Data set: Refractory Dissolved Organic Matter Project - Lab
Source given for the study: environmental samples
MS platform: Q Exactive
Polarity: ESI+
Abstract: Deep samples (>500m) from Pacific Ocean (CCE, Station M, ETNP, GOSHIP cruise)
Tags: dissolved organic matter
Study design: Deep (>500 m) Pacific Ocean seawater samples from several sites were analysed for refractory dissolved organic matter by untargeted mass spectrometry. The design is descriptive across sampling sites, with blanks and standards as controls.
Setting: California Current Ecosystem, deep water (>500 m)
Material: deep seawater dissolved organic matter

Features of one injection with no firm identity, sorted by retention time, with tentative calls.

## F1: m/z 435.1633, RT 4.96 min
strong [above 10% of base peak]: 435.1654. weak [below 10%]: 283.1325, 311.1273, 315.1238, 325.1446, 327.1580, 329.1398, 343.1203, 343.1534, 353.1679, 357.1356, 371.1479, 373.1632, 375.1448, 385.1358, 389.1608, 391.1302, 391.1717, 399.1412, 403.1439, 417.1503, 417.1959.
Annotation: Composition C22H27O9+; not identified further. This scan alone may not settle the call.

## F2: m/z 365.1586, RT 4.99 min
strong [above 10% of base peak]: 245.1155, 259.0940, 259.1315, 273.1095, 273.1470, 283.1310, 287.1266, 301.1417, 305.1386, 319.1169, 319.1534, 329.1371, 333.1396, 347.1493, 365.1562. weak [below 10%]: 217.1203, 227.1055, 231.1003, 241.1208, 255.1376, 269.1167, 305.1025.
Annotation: C19H25O7+; most likely C19H24O7 as [M+H]+. No structure assigned.

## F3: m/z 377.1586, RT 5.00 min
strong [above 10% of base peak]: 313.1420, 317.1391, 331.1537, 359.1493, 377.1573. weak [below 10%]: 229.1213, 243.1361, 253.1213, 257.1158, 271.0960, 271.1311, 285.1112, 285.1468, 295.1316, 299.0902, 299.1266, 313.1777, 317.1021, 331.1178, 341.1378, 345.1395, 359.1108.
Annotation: C20H25O7+; most likely C20H24O7 as [M+H]+. No structure assigned.

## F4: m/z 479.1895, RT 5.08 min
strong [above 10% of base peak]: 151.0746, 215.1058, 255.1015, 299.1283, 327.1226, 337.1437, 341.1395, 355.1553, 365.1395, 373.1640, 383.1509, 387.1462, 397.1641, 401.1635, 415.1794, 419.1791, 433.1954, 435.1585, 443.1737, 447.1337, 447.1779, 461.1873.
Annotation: Best ion formula, uncertain: C24H31O10+. This scan alone may not settle the call.

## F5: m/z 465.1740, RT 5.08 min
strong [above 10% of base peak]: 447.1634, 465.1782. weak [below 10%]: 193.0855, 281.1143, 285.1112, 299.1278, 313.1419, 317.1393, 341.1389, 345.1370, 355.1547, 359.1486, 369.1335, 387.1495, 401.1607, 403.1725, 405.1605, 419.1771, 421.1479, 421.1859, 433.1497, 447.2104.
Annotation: Precursor loses H2O to 447.1634, C6H12O6 to 285.1112.

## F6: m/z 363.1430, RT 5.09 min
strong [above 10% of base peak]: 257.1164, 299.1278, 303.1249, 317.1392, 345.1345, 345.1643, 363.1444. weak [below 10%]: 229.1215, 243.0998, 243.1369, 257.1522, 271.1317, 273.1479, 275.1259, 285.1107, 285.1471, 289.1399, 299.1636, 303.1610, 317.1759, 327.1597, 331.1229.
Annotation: C19H23O7+; most likely C19H22O7 as [M+H]+. No structure assigned.

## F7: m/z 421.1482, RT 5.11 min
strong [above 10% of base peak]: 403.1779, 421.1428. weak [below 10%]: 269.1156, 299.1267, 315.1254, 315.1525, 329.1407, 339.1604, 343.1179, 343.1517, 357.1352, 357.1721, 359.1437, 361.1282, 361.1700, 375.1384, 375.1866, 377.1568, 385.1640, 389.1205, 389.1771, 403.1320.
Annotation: Precursor loses CH4O to 389.1205, CO2 to 377.1568.

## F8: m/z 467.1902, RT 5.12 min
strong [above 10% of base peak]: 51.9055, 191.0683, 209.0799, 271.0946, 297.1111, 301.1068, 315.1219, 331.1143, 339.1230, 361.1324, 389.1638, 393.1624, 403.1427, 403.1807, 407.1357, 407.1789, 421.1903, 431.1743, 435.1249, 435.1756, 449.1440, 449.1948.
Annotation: Best ion formula, uncertain: C23H31O10+. This scan alone may not settle the call.

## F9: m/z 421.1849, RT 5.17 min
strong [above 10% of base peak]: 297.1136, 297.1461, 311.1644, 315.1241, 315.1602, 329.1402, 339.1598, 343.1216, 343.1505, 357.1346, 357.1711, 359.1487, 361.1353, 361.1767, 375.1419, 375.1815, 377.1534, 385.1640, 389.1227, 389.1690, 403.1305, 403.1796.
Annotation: Best ion formula, uncertain: C22H29O8+.

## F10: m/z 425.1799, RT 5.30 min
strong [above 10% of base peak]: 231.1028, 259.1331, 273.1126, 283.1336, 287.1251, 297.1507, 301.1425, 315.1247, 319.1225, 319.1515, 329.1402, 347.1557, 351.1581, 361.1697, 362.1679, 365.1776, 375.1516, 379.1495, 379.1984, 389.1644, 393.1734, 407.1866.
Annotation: Best ion formula, uncertain: C21H29O9+. This ion alone may not settle the call.

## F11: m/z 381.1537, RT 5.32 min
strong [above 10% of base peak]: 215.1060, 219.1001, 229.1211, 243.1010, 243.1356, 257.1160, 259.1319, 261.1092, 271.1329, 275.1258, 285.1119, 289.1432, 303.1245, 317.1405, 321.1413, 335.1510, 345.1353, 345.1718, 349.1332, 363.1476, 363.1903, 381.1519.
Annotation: C19H25O8+; most likely C19H24O8 as [M+H]+. No structure assigned.

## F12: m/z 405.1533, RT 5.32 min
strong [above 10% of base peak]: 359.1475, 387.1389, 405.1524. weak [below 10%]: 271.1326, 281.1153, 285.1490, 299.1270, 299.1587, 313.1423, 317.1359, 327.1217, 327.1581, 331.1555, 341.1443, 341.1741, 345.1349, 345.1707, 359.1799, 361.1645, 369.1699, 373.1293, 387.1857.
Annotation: Composition C21H25O8+; not identified further. This scan alone may not settle the call.

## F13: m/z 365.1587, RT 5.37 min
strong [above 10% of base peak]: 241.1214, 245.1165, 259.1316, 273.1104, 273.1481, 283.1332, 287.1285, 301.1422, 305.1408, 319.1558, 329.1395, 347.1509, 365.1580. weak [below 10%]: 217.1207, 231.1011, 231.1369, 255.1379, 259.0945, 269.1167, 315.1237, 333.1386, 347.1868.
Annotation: C19H25O7+; most likely C19H24O7 as [M+H]+. No structure assigned.

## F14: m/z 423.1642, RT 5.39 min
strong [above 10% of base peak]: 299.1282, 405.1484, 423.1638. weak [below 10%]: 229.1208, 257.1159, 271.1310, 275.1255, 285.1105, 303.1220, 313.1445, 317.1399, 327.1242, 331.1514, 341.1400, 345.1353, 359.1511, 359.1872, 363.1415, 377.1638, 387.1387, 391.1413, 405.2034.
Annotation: C21H27O9+; most likely C21H26O9 as [M+H]+. No structure assigned.

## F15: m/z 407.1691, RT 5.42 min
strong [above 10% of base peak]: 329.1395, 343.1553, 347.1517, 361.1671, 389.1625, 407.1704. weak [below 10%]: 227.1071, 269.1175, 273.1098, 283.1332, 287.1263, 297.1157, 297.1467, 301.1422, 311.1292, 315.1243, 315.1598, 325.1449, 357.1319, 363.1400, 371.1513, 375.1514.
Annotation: Main product ions: 357.1319 C20H21O6+, 301.1422 C18H21O4+, 297.1467 C19H21O3+, 287.1263 C17H19O4+. C21H27O8+; most likely C21H26O8 as [M+H]+. No structure assigned.

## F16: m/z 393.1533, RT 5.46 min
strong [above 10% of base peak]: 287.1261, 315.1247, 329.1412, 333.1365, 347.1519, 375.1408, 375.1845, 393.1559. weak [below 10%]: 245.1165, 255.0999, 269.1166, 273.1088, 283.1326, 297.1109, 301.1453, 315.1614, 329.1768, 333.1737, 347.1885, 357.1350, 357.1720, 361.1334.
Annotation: Precursor loses H2O to 375.1408.

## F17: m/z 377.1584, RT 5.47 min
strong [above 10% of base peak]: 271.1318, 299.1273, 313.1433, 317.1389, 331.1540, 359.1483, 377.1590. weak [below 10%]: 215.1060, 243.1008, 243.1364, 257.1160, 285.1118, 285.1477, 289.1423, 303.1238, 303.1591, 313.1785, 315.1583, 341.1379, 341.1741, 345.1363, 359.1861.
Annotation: Main product ions: 359.1483 C20H23O6+, 313.1433 C19H21O4+, 271.1318 C17H19O3+. C20H25O7+; most likely C20H24O7 as [M+H]+. No structure assigned.

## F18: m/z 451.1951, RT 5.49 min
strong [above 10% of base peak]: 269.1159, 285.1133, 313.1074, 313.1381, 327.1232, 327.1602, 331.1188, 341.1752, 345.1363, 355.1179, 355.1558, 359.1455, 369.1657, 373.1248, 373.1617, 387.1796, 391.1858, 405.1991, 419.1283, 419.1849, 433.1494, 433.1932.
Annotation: Best ion formula, uncertain: C23H31O9+. This scan alone may not settle the call.

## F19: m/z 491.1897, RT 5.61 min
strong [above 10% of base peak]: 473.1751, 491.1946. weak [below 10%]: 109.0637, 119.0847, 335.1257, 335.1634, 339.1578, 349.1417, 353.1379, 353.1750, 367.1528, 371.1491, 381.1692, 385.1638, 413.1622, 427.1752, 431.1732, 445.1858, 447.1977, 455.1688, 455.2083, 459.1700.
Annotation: Precursor loses CO2 to 447.1977. Fragments with one fitting formula: 119.0847 C9H11+.

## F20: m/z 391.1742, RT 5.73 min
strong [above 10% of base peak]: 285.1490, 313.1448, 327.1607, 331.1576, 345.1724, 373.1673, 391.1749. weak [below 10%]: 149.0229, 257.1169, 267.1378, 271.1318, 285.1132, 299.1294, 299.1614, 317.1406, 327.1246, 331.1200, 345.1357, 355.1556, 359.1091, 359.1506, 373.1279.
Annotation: Composition C21H27O7+; not identified further. This scan alone may not settle the call.

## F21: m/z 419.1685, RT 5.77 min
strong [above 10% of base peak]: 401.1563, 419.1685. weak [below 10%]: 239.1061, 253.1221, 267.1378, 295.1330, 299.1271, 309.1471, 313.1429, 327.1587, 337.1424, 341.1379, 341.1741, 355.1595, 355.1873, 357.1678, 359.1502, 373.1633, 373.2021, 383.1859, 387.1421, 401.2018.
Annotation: Best ion formula, uncertain: C22H27O8+.

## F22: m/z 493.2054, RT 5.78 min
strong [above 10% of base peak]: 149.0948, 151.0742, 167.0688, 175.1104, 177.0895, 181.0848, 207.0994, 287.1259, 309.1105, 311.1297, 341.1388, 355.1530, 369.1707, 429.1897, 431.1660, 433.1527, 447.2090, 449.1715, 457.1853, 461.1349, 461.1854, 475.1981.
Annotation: Best ion formula, uncertain: C25H33O10+. This scan alone may not settle the call.
